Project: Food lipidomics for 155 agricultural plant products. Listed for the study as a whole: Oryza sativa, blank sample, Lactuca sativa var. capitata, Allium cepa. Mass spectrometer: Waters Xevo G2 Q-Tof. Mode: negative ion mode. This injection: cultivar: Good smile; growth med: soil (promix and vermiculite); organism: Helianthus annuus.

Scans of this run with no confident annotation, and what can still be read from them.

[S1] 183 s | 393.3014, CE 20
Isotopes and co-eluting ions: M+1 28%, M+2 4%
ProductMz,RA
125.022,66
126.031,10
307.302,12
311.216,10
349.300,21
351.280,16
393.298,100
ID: Ion formula probably C24H41O4-. This scan alone may not settle the call.

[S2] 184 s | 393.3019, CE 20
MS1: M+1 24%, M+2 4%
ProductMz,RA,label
125.024,92,C6H5O3-
125.035,28,
167.129,11,
393.305,100,C24H41O4- (precursor)
ID: Ion formula probably C24H41O4-. This scan alone may not settle the call.

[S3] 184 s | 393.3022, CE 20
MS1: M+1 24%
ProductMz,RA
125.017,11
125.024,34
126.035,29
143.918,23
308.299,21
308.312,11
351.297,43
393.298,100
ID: Ion formula probably C24H41O4-. This scan alone may not settle the call. Some main peaks are unassigned, so the spectrum may be mixed.

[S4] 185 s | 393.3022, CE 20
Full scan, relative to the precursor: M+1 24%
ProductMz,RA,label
125.025,100,C6H5O3-
256.234,35,
307.306,38,
351.290,36,C22H39O3-
ID: Ion formula probably C24H41O4-.

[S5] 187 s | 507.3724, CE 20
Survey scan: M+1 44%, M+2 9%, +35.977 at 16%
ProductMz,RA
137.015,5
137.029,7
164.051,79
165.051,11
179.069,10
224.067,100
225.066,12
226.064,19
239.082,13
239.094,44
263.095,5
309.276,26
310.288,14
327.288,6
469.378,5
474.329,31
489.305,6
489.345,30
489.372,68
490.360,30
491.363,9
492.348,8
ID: Ion formula probably C30H51O6-. This scan alone may not settle the call. Some main peaks are unassigned, so the spectrum may be mixed.

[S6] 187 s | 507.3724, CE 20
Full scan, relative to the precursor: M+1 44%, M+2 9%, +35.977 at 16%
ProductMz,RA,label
136.051,3,
138.031,5,
163.036,4,
164.047,87,
165.045,8,
179.069,12,
179.082,3,
182.056,3,
202.173,3,
224.068,100,
225.065,10,
225.082,8,
235.086,10,
239.094,91,C12H15O5-
240.093,6,
252.296,3,
309.279,36,C20H37O2-
474.344,18,
489.358,53,C30H49O5-
490.366,4,
490.397,12,
491.364,8,
ID: Ion formula probably C30H51O6-.
Possible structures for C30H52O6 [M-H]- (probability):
CCCCCCCCCCCCCCCCCC(O)CC(=O)OCCCc1cc(O)c(O)c(OC)c1 (in silico) (8%)
CCCCCCC(C)CCCCCCCCCC(O)CC(=O)OCCCc1cc(O)c(O)c(OC)c1 (in silico) (4%)
not listed (88%)

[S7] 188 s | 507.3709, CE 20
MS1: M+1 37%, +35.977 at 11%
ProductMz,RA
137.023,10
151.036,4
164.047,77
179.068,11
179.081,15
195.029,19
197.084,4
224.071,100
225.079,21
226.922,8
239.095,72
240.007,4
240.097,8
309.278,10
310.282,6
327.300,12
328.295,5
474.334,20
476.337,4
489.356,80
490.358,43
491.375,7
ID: Ion formula probably C30H51O6-. This scan alone may not settle the call.

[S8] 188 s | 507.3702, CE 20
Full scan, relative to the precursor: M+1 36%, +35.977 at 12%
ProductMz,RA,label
163.031,4,
164.049,34,
164.215,4,
165.052,28,
179.064,10,
179.075,12,
205.051,4,
224.071,100,
225.069,11,
227.069,3,
239.092,49,C12H15O5-
240.093,4,
309.274,5,
328.281,6,
425.326,4,C25H45O5-
460.506,3,
474.343,10,
489.362,73,C30H49O5-
490.348,6,
490.385,14,
491.355,9,
507.372,23,C30H51O6- (precursor)
ID: Ion formula probably C30H51O6-.
Possible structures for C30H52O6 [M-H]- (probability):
CCCCCCCCCCCCCCCCCC(O)CC(=O)OCCCc1cc(O)c(O)c(OC)c1 (in silico) (8%)
CCCCCCC(C)CCCCCCCCCC(O)CC(=O)OCCCc1cc(O)c(O)c(OC)c1 (in silico) (4%)
not listed (88%)

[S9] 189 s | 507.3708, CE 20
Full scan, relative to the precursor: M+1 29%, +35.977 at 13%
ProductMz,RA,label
137.025,10,C7H5O3-
139.030,3,
147.047,3,
164.047,46,
165.053,5,
166.050,3,
179.073,13,
180.078,3,
224.067,100,
225.063,5,
225.083,7,
239.077,8,
239.099,40,
240.082,10,
240.101,7,
309.274,39,
311.287,3,
474.332,21,
475.342,3,
489.358,41,C30H49O5-
490.354,11,
491.359,6,
ID: Ion formula probably C30H51O6-. This scan alone may not settle the call.
Possible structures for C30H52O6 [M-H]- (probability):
2alpha,3beta,12alpha,21,24(R),25-Hexahydroxylanost-8-ene, CC(C)(O)C(O)CCC(CO)C1CCC2(C)C3=C(CC(O)C12C)C1(C)CC(O)C(O)C(C)(C)C1CC3 (7%)
CCCCCCCC(C)CCCCCCCCC(O)CC(=O)OCCCc1cc(O)c(O)c(OC)c1 (in silico) (3%)
not listed (90%)

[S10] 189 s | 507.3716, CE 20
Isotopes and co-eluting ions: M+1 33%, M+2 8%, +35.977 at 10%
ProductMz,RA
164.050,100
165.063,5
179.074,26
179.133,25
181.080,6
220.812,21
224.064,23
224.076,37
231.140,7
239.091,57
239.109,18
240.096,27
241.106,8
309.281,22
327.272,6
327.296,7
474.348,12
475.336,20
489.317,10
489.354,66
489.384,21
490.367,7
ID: Ion formula probably C30H51O6-. Some main peaks are unassigned, so the spectrum may be mixed.

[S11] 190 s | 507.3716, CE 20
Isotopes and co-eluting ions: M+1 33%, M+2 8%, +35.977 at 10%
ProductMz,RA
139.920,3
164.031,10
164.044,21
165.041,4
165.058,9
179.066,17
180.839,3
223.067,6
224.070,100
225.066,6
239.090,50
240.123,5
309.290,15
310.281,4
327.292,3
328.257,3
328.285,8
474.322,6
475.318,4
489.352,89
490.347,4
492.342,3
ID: Ion formula probably C30H51O6-. This scan alone may not settle the call. Some main peaks are unassigned, so the spectrum may be mixed.

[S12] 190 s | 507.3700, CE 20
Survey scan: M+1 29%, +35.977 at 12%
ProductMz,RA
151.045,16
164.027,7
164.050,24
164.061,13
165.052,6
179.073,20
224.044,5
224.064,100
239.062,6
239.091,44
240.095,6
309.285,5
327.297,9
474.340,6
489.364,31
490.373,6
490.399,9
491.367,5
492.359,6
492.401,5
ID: Ion formula probably C30H51O6-. This scan alone may not settle the call.

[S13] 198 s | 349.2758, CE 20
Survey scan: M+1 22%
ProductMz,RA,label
178.849,3,
305.284,100,C21H37O-
305.325,5,
306.285,22,
307.266,19,C20H35O2-
307.300,3,
308.263,10,
ID: Ion C22H37O3-, likely [M-H]- of C22H38O3; structure open. This scan alone may not settle the call.
Possible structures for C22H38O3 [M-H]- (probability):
4-hydroxy-6-heptadecylpyran-2-one, CCCCCCCCCCCCCCCCCc1cc(O)cc(=O)o1 (15%)
not listed (85%)

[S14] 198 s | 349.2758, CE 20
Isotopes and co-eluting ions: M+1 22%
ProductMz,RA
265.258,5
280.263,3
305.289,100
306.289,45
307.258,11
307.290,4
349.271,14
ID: The ion is C22H37O3-. This scan alone may not settle the call.

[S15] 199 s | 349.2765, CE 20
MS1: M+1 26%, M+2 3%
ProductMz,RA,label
195.917,4,
305.286,100,C21H37O-
306.290,6,
307.249,11,
307.270,10,
308.284,5,
349.275,4,C22H37O3- (precursor)
ID: Ion C22H37O3-, likely [M-H]- of C22H38O3; structure open. This scan alone may not settle the call.
Possible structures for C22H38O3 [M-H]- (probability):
4-hydroxy-6-heptadecylpyran-2-one, CCCCCCCCCCCCCCCCCc1cc(O)cc(=O)o1 (15%)
not listed (85%)

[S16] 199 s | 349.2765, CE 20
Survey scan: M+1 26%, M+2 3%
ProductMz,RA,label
265.252,20,C18H33O-
305.284,100,C21H37O-
306.294,8,
308.251,3,
ID: Ion C22H37O3-, likely [M-H]- of C22H38O3; structure open.
Possible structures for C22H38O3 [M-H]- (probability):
4-hydroxy-6-heptadecylpyran-2-one, CCCCCCCCCCCCCCCCCc1cc(O)cc(=O)o1 (18%)
not listed (82%)

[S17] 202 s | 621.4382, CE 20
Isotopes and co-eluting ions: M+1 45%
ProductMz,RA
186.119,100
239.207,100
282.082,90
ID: Ion formula probably C36H61O8-. This scan alone may not settle the call. Some main peaks are unassigned, so the spectrum may be mixed.

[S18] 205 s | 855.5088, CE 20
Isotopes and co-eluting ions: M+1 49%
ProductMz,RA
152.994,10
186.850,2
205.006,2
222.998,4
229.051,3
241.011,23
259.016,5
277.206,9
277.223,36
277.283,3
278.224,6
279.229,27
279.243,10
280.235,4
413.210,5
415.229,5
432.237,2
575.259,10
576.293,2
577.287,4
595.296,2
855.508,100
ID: The ion is C45H76O13P-. This scan alone may not settle the call.

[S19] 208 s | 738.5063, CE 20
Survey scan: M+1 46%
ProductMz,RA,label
152.989,3,
152.999,4,
279.234,100,C18H31O2-
280.239,21,
503.249,2,
738.505,31,C41H73NO8P- (precursor)
ID: Ion C41H73NO8P-, likely [M-H]- of C41H74NO8P; structure open. Likely class: Glycerophospholipids.

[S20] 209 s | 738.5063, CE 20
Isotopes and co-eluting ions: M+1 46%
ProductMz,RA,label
152.998,3,
279.151,5,
279.235,100,C18H31O2-
280.216,3,
280.239,10,
476.287,4,
738.512,45,C41H73NO8P- (precursor)
ID: Ion C41H73NO8P-, likely [M-H]- of C41H74NO8P; structure open.

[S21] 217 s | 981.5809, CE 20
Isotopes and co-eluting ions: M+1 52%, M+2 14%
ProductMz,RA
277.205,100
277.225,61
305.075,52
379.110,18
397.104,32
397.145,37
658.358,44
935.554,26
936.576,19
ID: Ion formula probably C52H86O15P-. This scan alone may not settle the call.

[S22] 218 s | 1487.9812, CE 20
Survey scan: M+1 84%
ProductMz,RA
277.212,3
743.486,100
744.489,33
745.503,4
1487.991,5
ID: The ion is C80H145O20P2-. Another ion of the same compound would help confirm this. Some main peaks are unassigned, so the spectrum may be mixed.
